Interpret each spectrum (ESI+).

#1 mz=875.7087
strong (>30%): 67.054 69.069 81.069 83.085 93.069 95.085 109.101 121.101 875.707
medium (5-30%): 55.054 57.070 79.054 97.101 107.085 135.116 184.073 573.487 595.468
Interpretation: Ion formula probably C55H96NaO6+. Retention 14.2 min.
Peaks: 55.054 C4H7+ | 57.070 C4H9+ | 67.054 C5H7+ | 69.069 C5H9+ | 79.054 C6H7+ | 81.069 C6H9+ | 83.085 C6H11+ | 93.069 C7H9+ | 95.085 C7H11+ | 97.101 C7H13+ | 107.085 C8H11+ | 109.101 C8H13+ | 121.101 C9H13+ | 135.116 C10H15+ | 184.073 C9H12O4+• | 875.707 C55H96NaO6+ precursor

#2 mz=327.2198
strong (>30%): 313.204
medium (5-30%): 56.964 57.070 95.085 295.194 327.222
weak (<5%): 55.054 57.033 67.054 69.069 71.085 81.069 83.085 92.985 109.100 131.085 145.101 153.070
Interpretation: Small ions: 95.085 C7H11+, 57.070 C4H9+. No formula scored well. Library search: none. Retention 14.2 min.

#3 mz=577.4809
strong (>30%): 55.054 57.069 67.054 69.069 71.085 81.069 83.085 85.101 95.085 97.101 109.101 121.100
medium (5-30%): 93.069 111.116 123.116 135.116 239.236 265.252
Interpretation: Ion formula probably C36H65O5+. Retention 14.2 min.
Peaks: 55.054 C4H7+ | 57.069 C4H9+ | 67.054 C5H7+ | 69.069 C5H9+ | 71.085 C5H11+ | 81.069 C6H9+ | 83.085 C6H11+ | 85.101 C6H13+ | 93.069 C7H9+ | 95.085 C7H11+ | 97.101 C7H13+ | 109.101 C8H13+ | 111.116 C8H15+ | 121.100 C9H13+ | 123.116 C9H15+ | 135.116 C10H15+ | 239.236 C16H31O+

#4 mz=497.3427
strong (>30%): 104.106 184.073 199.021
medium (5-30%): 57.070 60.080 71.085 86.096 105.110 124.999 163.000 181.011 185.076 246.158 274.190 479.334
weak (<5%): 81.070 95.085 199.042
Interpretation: Composition C24H51NO7P+; not identified further. Class: Glycerophospholipids. What was isolated is the M+1 isotope of that ion. Retention 14.2 min.

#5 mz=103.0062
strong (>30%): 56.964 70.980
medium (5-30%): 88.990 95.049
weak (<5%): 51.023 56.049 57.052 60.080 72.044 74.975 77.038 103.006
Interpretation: Likely calcium adduct ion: CaC2H7O2+. Retention 14.2 min.

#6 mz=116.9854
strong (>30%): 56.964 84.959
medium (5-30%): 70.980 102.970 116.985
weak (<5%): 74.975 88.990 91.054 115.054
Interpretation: Reads as inorganic or metal-containing ion. Retention 14.2 min.

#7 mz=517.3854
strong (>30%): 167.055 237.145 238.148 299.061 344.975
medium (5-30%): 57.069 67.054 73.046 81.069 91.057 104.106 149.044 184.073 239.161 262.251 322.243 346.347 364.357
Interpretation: Ion formula probably C30H54NaO5+. Another ion of the same compound would help confirm this. Some main peaks are unassigned, so the spectrum may be mixed. Retention 14.2 min.

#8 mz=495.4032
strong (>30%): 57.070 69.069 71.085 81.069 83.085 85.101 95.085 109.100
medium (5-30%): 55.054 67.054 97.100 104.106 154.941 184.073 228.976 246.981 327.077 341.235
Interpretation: Ion formula probably C30H55O5+. Retention 14.2 min.
Peaks: 55.054 C4H7+ | 57.070 C4H9+ | 67.054 C5H7+ | 69.069 C5H9+ | 71.085 C5H11+ | 81.069 C6H9+ | 83.085 C6H11+ | 85.101 C6H13+ | 95.085 C7H11+ | 97.100 C7H13+ | 109.100 C8H13+ | 184.073 C9H12O4+•

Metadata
Species: Homo sapiens
MS platform: Orbitrap Fusion Lumos
Preparation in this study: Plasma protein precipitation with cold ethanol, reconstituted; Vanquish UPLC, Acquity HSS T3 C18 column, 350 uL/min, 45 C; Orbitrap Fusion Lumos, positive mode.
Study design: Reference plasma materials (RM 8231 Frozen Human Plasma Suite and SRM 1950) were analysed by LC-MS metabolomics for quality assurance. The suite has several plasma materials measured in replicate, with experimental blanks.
Extract: cold ethanol protein precipitation
Material: plasma (NIST SRM 1950)
Method: C18 HSS T3, positive mode
Title: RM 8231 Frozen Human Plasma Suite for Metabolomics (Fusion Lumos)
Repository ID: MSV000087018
